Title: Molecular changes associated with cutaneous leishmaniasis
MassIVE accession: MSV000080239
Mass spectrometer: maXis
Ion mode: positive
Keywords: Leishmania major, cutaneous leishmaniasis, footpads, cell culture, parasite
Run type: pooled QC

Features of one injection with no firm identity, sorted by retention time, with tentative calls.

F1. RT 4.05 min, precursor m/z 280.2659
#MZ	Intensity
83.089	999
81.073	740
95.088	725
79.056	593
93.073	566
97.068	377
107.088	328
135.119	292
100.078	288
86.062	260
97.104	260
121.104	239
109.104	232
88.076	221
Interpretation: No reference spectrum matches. No formula scored well. Low-mass fragments fit 88.076 C4H10NO+.

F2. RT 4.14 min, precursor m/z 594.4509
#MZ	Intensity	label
184.076	999	C12H10NO+
86.099	616
104.110	421
125.002	313
594.452	139	C31H65NO7P+ precursor
87.102	54
284.296	50	C18H38NO+
95.090	43
98.988	43
143.014	40
166.062	23
126.006	23
105.115	22
577.441	22
Interpretation: Likely formula C31H64NO7P ([M+H]+, ion C31H65NO7P+). Class: Glycerophospholipids.

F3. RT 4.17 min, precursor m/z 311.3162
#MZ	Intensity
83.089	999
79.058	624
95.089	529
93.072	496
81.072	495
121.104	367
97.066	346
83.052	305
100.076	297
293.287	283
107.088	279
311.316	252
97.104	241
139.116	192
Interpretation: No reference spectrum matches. No formula scored well. Low-mass fragments fit 97.066 C6H9O+.

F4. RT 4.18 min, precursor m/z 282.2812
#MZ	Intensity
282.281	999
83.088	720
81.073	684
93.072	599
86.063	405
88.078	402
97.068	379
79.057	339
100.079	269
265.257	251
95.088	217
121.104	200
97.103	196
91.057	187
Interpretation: Tentative composition C18H36NO+. A better scan would help confirm this. Much of the strong signal is not assigned to this ion.

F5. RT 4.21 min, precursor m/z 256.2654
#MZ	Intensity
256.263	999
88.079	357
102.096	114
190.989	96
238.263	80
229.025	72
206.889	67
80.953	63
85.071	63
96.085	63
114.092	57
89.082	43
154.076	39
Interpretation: Tentative composition C16H34NO+. A better scan would help confirm this.

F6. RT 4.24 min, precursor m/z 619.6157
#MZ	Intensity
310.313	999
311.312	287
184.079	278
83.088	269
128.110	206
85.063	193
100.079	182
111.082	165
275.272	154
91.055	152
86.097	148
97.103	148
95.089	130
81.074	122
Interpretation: Tentative composition C40H79N2O2+. A better scan would help confirm this. Much of the strong signal is not assigned to this ion.

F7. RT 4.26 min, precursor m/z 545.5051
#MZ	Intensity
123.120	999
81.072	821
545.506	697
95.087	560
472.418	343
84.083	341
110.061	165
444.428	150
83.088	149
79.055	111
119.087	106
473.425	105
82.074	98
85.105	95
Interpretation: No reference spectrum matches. No formula scored well. Low-mass fragments fit 119.087 C9H11+, 79.055 C6H7+.

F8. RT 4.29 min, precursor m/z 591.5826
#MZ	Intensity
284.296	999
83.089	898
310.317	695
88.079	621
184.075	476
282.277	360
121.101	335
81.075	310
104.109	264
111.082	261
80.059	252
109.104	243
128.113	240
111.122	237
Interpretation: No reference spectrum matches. No formula scored well. Low-mass fragments fit 121.101 C9H13+.

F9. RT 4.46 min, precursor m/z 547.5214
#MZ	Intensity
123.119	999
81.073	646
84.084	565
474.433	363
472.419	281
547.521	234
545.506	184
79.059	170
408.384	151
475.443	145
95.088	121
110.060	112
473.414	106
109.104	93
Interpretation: Tentative composition C35H67N2O2+. Much of the strong signal is not assigned to this ion.

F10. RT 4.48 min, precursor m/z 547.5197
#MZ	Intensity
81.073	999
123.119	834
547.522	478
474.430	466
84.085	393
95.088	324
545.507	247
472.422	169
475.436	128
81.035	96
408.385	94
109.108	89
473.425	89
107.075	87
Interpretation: Tentative composition C35H67N2O2+. Much of the strong signal is not assigned to this ion.

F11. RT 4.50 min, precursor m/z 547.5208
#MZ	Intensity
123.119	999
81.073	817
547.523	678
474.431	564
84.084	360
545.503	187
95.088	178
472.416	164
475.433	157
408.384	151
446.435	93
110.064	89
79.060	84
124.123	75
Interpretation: Tentative composition C35H67N2O2+. Much of the strong signal is not assigned to this ion.

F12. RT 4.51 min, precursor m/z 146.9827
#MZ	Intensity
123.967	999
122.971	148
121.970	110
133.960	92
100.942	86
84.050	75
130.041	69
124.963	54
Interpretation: Reads as inorganic or metal-containing ion.

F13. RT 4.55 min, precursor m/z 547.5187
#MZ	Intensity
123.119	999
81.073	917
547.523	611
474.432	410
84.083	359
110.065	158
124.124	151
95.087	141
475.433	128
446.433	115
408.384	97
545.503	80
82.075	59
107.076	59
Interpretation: Tentative composition C35H67N2O2+. Much of the strong signal is not assigned to this ion.

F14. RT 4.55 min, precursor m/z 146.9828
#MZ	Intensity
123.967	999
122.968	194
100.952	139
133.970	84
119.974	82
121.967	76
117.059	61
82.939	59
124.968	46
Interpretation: Reads as inorganic or metal-containing ion.

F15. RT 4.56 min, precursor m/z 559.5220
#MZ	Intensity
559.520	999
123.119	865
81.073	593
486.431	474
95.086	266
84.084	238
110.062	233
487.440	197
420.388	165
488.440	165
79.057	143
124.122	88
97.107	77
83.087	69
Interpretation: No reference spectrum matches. No formula scored well. Low-mass fragments fit 95.086 C7H11+.

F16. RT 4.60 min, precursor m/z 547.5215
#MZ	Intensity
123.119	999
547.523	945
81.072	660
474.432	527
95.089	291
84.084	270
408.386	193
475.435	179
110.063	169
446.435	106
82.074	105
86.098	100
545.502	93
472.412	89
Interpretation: Tentative composition C35H67N2O2+. Much of the strong signal is not assigned to this ion.

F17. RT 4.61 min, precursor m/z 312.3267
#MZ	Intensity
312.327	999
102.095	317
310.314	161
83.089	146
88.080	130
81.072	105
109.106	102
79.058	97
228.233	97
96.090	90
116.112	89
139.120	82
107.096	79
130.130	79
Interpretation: Tentative composition C20H42NO+.

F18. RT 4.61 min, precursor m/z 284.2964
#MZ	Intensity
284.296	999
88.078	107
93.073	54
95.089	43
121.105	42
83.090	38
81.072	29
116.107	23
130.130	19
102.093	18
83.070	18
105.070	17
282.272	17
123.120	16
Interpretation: Tentative composition C18H38NO+.

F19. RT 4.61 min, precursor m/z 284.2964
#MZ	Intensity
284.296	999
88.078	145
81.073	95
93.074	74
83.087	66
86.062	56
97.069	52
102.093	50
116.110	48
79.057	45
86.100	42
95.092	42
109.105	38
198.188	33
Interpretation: Tentative composition C18H38NO+.

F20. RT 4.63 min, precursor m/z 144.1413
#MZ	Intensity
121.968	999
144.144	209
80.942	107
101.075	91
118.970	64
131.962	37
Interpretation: Reads as inorganic or metal-containing ion. A better scan would help confirm this.

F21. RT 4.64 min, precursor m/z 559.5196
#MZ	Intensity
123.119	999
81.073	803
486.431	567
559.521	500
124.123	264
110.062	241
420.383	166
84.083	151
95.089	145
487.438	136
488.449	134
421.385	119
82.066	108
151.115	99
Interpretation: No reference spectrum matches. No formula scored well. Low-mass fragments fit 110.062 C6H8NO+, 82.066 C5H8N+.

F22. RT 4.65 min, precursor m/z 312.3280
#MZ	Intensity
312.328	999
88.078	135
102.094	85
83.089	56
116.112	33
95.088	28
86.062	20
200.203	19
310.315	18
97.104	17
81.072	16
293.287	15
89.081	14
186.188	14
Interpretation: Tentative composition C20H42NO+.

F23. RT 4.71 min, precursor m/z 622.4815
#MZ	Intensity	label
184.076	999	C12H10NO+
86.100	402
104.109	320
125.003	262
622.480	117	C33H69NO7P+ precursor
98.989	72
312.329	60	C20H42NO+
121.069	37
131.087	35
264.271	34
126.005	32
401.401	31
116.039	28
439.413	27
Interpretation: Composition C33H69NO7P+; not identified further. Class: Glycerophospholipids.

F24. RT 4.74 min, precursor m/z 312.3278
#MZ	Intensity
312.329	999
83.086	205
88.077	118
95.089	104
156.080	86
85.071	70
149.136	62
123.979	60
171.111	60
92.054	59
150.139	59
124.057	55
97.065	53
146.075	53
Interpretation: Tentative composition C20H42NO+. A better scan would help confirm this.

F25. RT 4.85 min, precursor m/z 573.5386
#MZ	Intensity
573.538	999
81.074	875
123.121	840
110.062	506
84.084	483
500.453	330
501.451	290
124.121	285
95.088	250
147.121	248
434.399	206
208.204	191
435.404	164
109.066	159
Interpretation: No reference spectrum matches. No formula scored well.

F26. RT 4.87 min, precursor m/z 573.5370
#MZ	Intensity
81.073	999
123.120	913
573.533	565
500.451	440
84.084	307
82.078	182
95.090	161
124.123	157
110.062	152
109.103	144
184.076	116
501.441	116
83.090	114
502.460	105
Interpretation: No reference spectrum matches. No formula scored well.

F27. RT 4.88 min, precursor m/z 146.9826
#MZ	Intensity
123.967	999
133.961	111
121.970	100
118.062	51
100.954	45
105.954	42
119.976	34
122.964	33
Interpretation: Reads as inorganic or metal-containing ion.

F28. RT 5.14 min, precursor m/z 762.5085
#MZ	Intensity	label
184.076	999	C12H10NO+
86.099	280
621.492	244	C41H65O4+
125.001	208	C2H6O4P+
93.073	172
622.493	143
79.058	132
91.056	106
121.105	82
280.267	80
185.081	77
762.510	73	C43H73NO8P+ precursor
81.073	65
131.087	64	C10H11+
Interpretation: Composition C43H73NO8P+; not identified further. Class: Glycerophospholipids. A better scan would help confirm this.

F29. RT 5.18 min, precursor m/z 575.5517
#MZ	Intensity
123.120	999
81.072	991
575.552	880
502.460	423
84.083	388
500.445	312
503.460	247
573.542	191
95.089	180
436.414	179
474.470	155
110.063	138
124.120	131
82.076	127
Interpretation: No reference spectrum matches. No formula scored well.
